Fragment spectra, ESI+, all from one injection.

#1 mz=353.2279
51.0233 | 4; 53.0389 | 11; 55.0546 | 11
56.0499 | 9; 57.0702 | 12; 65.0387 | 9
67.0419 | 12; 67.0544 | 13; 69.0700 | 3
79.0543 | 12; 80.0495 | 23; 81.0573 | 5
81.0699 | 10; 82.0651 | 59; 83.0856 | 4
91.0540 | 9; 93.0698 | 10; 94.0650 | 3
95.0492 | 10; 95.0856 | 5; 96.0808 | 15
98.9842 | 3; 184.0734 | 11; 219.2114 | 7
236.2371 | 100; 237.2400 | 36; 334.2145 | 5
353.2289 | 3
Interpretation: Ion formula C16H35NO5P+; adduct and structure open. The selected precursor is its M+1 isotope peak. (p = 0.93). Eluted at 10.1 min.

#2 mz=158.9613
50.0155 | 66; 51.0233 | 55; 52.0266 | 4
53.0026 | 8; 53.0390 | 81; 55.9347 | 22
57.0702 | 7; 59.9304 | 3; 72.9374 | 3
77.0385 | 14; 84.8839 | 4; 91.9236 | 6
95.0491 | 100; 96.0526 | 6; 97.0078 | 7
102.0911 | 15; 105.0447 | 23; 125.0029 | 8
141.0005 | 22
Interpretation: No confident match or formula. Eluted at 10.1 min.

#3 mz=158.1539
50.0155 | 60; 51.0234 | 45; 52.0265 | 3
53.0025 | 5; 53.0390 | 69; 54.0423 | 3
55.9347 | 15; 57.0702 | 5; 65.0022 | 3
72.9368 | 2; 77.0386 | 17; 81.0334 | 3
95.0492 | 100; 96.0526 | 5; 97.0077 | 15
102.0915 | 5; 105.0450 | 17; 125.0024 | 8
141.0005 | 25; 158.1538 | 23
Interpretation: Best ion formula, uncertain: C9H20NO+. The call may need more than this one scan. Eluted at 10.1 min.

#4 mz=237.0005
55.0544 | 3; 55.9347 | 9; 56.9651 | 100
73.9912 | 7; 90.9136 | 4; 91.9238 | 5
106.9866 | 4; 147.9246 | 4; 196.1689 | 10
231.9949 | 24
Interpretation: Likely calcium adduct ion: CaC8H9N2O2S+. (p = 0.56). Eluted at 10.1 min.

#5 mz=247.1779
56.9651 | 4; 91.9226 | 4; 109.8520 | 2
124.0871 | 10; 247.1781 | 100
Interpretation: Ion formula C13H24N2NaO+; adduct and structure open. This ion alone may not settle the call. Eluted at 10.1 min.

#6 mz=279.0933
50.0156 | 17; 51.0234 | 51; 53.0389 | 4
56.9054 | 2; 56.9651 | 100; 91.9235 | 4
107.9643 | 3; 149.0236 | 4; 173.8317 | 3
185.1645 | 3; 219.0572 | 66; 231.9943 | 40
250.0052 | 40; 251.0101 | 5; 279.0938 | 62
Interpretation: Ion formula C18H16OP+; adduct and structure open. Much of the strong signal is not assigned to this ion. Eluted at 10.2 min.

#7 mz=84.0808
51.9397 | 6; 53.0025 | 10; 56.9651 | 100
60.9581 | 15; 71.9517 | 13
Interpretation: Ion formula C5H10N+; adduct and structure open. A better scan would help confirm this. Much of the strong signal is not assigned to this ion. Eluted at 10.2 min.

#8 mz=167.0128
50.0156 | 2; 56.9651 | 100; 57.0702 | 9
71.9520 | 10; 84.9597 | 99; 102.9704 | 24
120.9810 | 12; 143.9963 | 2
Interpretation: Reads as inorganic or metal-containing ion. (p = 0.80). Eluted at 10.2 min.

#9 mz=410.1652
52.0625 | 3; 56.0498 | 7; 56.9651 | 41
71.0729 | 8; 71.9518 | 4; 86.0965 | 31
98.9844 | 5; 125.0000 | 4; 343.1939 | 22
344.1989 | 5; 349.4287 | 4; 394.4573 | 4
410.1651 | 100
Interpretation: Small ions: 86.0965 C5H12N+, 56.0498 C3H6N+. Eluted at 10.2 min.

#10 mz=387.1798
51.0233 | 7 C4H3+; 53.0390 | 8 C4H5+; 65.0388 | 4 C5H5+
77.0384 | 3; 79.0543 | 10 C6H7+; 95.0493 | 11 C6H7O+
103.0542 | 4; 105.0699 | 100 C8H9+; 106.0731 | 6
387.1794 | 3 C22H27O6+ (precursor)
Interpretation: Tentatively Cc1ccc(C2OC3COC(c4ccc(C)cc4)OC3C(C(O)CO)O2)cc1 (C22H26O6, [M+H]+). (p = 0.57). Eluted at 10.2 min.
Candidates for C22H26O6 [M+H]+, with the chance of each: Cc1ccc(C2OC3COC(c4ccc(C)cc4)OC3C(C(O)CO)O2)cc1 0.57 | none of these 0.43

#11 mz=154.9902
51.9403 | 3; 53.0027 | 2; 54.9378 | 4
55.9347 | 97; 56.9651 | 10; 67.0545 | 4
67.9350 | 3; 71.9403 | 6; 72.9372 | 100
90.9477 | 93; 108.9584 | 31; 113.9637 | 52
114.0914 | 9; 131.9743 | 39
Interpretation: Reads as inorganic or metal-containing ion. (p = 0.80). Eluted at 10.2 min.

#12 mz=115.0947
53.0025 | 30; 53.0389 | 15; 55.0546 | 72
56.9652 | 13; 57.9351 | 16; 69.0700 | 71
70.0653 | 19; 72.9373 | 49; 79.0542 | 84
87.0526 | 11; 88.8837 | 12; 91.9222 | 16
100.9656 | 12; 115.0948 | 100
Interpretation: Tentatively Caprolactam, OC1=NCCCCC1 (C6H11NO, [M+H]+). The selected precursor is its M+1 isotope peak. (p = 0.58). Eluted at 10.2 min.

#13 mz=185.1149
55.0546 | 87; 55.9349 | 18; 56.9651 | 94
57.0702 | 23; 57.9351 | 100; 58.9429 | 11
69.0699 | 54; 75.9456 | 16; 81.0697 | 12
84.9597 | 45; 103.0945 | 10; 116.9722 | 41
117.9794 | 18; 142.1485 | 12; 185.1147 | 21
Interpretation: Small ions: 57.0702 C4H9+. Eluted at 10.2 min.

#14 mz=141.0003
50.0155 | 59 C4H2+•; 51.0233 | 100 C4H3+; 52.0266 | 3
53.0026 | 10 C3HO+; 53.0390 | 67 C4H5+; 54.0423 | 3
55.9347 | 21; 56.9425 | 5; 56.9651 | 5
57.9351 | 30; 58.0656 | 2; 59.9306 | 22
65.0024 | 9 C4HO+; 70.0647 | 2; 72.9371 | 19
74.0967 | 9; 77.0386 | 19 C6H5+ phenyl; 81.0337 | 3
90.9478 | 10; 95.0492 | 100; 96.0525 | 5
105.0449 | 16; 113.9638 | 9; 116.9722 | 11
118.9676 | 9; 131.9743 | 5
Interpretation: Likely Benzenesulfonic acid, O=S(=O)(O)c1ccccc1 (C6H6O3S, [M+H-H2O]+). (p = 0.78). Eluted at 10.2 min.
Candidates for C6H6O3S [M+H-H2O]+, with the chance of each: Benzenesulfonic acid, O=S(=O)(O)c1ccccc1 0.78 | none of these 0.22

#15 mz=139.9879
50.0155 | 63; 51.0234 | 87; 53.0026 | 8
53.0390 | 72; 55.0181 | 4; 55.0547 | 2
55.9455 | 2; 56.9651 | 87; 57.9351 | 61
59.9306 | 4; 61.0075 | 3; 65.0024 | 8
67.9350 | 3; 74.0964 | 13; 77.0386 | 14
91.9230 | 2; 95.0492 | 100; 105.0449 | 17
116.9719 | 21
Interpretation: No annotation. Eluted at 10.2 min.

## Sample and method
Source: Homo sapiens
Acquired on: Q Exactive
Clinical group: first episode psychosis
Material: plasma
Project: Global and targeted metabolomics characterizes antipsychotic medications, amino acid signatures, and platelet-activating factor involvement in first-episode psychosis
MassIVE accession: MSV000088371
